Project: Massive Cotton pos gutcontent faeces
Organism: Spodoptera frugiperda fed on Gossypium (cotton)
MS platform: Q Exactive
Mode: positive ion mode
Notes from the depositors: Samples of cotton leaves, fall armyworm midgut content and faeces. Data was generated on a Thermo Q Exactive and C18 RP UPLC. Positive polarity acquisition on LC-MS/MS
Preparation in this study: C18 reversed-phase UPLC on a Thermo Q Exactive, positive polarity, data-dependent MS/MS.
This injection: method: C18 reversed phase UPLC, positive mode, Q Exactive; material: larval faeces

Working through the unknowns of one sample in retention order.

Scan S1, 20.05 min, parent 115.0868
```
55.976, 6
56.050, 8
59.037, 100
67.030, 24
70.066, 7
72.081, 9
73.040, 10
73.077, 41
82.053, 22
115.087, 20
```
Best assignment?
C5H11N2O+; most likely C5H10N2O as [M+H]+. No structure assigned. Estimated probability 0.88.
Fragment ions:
  56.050 C3H6N+
  67.030 C3H3N2+
  70.066 C4H8N+
  72.081 C4H10N+
  73.040 C2H5N2O+
  73.077 C3H9N2+
  115.087 C5H11N2O+ precursor

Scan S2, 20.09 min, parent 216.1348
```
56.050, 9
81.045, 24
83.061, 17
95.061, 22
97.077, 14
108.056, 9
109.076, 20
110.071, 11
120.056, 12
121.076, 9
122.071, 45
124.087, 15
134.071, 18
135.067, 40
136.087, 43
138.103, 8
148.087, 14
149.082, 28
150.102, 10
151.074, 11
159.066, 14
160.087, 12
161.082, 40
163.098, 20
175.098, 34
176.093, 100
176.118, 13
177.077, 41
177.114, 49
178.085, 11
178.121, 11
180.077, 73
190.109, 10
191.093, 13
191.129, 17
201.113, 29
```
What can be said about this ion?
By mass alone: 138.103 C7H12N3+, 124.087 C6H10N3+, 110.071 C5H8N3+, 109.076 C6H9N2+, 97.077 C5H9N2+, 95.061 C5H7N2+, 83.061 C4H7N2+, 81.045 C4H5N2+, 56.050 C3H6N+.

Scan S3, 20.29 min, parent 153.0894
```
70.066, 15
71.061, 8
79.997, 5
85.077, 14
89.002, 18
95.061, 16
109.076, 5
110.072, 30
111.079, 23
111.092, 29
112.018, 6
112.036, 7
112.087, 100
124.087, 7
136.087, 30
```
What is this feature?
Precursor loses C2H2O to 111.079. By mass alone: 136.087 C7H10N3+, 124.087 C6H10N3+, 112.087 C5H10N3+, 111.092 C6H11N2+, 110.072 C5H8N3+, 95.061 C5H7N2+, 85.077 C4H9N2+. Possible markers: 110.072 (histidine immonium).

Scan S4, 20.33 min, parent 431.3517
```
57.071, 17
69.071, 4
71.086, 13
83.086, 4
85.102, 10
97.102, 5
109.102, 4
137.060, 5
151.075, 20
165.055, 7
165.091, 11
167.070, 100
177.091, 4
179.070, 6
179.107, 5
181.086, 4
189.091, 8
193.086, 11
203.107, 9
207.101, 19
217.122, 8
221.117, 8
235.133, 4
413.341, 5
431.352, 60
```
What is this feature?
C28H47O3+; most likely C28H46O3 as [M+H]+. No structure assigned. Estimated probability 0.76.
Fragment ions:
  57.071 C4H9+
  69.071 C5H9+
  71.086 C5H11+
  83.086 C6H11+
  85.102 C6H13+
  97.102 C7H13+
  109.102 C8H13+
  137.060 C8H9O2+
  151.075 C9H11O2+
  165.055 C9H9O3+
  165.091 C10H13O2+
  167.070 C9H11O3+
  177.091 C11H13O2+
  179.070 C10H11O3+
  179.107 C11H15O2+
  181.086 C10H13O3+
  189.091 C12H13O2+
  193.086 C11H13O3+
  203.107 C13H15O2+
  207.101 C12H15O3+
  217.122 C14H17O2+
  221.117 C13H17O3+
  235.133 C14H19O3+
  431.352 C28H47O3+ precursor
Structure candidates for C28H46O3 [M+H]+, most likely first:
  CC(=CCC1=C(O)C(C)=C(C)C(=O)C1=O)CCCC(C)CCCC(C)CCCC(C)C, p=25%
  CC1=C(C)C2=C(CCC(C)(CCCC(C)CCCC(C)CCCC(C)C)O2)C(=O)C1=O, p=19%
  2-hexadecyl-2,7,8-trimethyl-3,4-dihydrochromene-5,6-dione, CCCCCCCCCCCCCCCCC1(C)CCC2=C(O1)C(C)=C(C)C(=O)C2=O, p=3%
  something else, p=53%

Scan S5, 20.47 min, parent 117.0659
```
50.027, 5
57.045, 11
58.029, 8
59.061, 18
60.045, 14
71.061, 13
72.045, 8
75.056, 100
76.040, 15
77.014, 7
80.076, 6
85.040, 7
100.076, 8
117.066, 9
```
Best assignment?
C4H9N2O2+; most likely C4H8N2O2 as [M+H]+. No structure assigned. Estimated probability 0.85.
Fragment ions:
  57.045 C2H5N2+
  58.029 C2H4NO+
  59.061 C2H7N2+
  60.045 C2H6NO+
  71.061 C3H7N2+
  72.045 C3H6NO+
  75.056 C2H7N2O+
  76.040 C2H6NO2+
  85.040 C3H5N2O+
  117.066 C4H9N2O2+ precursor
Structure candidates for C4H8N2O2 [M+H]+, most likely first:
  N-acetyl-2-aminoacetamide, CC(=O)NC(=O)CN, p=11%
  N-Acetylglycinamide, CC(=O)NCC(N)=O, p=9%
  something else, p=80%

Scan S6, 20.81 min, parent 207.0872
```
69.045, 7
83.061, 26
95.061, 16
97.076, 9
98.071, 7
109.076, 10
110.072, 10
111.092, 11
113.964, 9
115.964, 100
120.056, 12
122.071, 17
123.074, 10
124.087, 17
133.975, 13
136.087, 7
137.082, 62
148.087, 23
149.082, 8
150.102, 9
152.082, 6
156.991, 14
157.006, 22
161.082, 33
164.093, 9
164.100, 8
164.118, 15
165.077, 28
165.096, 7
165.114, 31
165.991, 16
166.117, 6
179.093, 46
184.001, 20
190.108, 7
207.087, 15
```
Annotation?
Best ion formula, uncertain: C9H11N4O2+. This ion alone may not settle the call. Estimated probability 0.79.
Fragment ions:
  69.045 C3H5N2+
  83.061 C4H7N2+
  95.061 C5H7N2+
  97.076 C5H9N2+
  98.071 C4H8N3+
  109.076 C6H9N2+
  110.072 C5H8N3+
  111.092 C6H11N2+
  120.056 C6H6N3+
  122.071 C6H8N3+
  124.087 C6H10N3+
  136.087 C7H10N3+
  137.082 C6H9N4+
  148.087 C8H10N3+
  149.082 C7H9N4+
  152.082 C7H10N3O+
  161.082 C8H9N4+
  165.077 C7H9N4O+
  179.093 C8H11N4O+
  207.087 C9H11N4O2+ precursor

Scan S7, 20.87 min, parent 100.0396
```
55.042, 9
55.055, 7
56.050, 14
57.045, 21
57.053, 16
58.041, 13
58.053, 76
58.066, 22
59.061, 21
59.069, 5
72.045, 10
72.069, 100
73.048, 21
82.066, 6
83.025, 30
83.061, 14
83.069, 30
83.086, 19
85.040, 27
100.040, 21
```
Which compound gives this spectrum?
Precursor loses CO to 72.045, CO2 to 56.050. By mass alone: 72.045 C3H6NO+, 56.050 C3H6N+.

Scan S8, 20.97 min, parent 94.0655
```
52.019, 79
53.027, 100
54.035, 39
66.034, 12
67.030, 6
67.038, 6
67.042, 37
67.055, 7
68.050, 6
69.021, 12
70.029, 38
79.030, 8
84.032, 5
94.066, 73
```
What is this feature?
Best ion formula, uncertain: C6H8N+. May be an in-source fragment. Estimated probability 0.84.
Fragment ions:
  52.019 C3H2N+
  54.035 C3H4N+
  66.034 C4H4N+
  67.055 C5H7+
  68.050 C4H6N+
  94.066 C6H8N+ precursor

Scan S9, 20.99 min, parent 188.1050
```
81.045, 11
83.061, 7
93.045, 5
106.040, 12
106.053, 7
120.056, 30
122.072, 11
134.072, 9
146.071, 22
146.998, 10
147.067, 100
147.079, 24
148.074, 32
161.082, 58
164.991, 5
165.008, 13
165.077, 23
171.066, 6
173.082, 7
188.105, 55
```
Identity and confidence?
By mass alone: 161.082 C8H9N4+, 147.067 C7H7N4+, 146.071 C8H8N3+, 134.072 C7H8N3+, 122.072 C6H8N3+, 120.056 C6H6N3+, 83.061 C4H7N2+, 81.045 C4H5N2+.

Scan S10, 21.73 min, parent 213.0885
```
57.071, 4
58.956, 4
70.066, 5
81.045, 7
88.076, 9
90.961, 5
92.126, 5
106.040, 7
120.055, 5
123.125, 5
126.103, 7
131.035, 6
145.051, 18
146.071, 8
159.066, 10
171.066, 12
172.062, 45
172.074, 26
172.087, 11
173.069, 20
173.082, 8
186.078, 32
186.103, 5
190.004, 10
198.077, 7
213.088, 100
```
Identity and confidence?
Candidate ion formulas, none certain: C10H9N6+ (59% of fragment height). Top candidate: [M+H]+ of C10H8N6. Under C10H9N6+: assigned ions: 186.078 C9H8N5+, 173.082 C9H9N4+, 172.062 C8H6N5+, 171.066 C9H7N4+, 159.066 C8H7N4+, 146.071 C8H8N3+, 145.051 C7H5N4+, 120.055 C6H6N3+, 106.040 C5H4N3+, 81.045 C4H5N2+. Precursor loses HCN to 186.078.

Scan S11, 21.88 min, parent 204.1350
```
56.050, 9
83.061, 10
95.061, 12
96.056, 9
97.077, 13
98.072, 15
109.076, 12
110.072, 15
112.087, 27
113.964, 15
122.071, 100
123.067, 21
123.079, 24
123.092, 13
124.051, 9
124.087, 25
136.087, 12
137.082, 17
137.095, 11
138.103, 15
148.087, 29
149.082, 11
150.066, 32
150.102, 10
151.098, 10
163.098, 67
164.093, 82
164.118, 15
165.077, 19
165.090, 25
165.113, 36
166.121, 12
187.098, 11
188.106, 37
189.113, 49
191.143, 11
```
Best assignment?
By mass alone: 138.103 C7H12N3+, 136.087 C7H10N3+, 112.087 C5H10N3+, 98.072 C4H8N3+, 97.077 C5H9N2+, 83.061 C4H7N2+, 56.050 C3H6N+.

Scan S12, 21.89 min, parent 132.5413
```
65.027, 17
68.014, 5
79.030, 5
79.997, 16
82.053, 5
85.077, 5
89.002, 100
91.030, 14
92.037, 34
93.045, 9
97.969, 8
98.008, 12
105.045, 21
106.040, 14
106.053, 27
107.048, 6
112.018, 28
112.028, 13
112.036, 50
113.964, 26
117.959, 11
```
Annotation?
Not annotated.

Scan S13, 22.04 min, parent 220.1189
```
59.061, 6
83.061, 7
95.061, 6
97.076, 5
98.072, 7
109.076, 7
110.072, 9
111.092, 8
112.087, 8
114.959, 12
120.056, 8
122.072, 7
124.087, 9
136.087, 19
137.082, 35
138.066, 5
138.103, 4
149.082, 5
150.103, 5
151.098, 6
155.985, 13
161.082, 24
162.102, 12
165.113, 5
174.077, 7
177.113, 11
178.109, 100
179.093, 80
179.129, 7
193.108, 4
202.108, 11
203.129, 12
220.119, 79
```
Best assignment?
Best ion formula, uncertain: C10H14N5O+. Estimated probability 0.69.
Fragment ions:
  59.061 C2H7N2+
  83.061 C4H7N2+
  95.061 C5H7N2+
  97.076 C5H9N2+
  98.072 C4H8N3+
  109.076 C6H9N2+
  110.072 C5H8N3+
  111.092 C6H11N2+
  112.087 C5H10N3+
  120.056 C6H6N3+
  122.072 C6H8N3+
  124.087 C6H10N3+
  136.087 C7H10N3+
  137.082 C6H9N4+
  138.066 C6H8N3O+
  138.103 C7H12N3+
  149.082 C7H9N4+
  150.103 C8H12N3+
  151.098 C7H11N4+
  161.082 C8H9N4+
  162.102 C9H12N3+
  165.113 C8H13N4+
  174.077 C8H8N5+
  178.109 C8H12N5+
  179.093 C8H11N4O+
  193.108 C9H13N4O+
  202.108 C10H12N5+
  220.119 C10H14N5O+ precursor

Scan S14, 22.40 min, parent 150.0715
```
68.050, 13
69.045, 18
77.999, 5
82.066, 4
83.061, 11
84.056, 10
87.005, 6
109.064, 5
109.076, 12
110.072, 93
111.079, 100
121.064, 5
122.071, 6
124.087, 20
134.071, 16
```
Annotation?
No confident match or formula.

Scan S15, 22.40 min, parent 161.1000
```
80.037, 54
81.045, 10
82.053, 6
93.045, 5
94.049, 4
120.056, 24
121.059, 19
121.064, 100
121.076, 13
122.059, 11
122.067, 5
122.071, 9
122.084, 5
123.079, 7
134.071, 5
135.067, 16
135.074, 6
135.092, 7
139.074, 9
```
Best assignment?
Not annotated.

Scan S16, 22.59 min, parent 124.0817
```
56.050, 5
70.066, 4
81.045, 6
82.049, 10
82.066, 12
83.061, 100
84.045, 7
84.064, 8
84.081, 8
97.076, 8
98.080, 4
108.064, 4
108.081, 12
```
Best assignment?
No annotation.
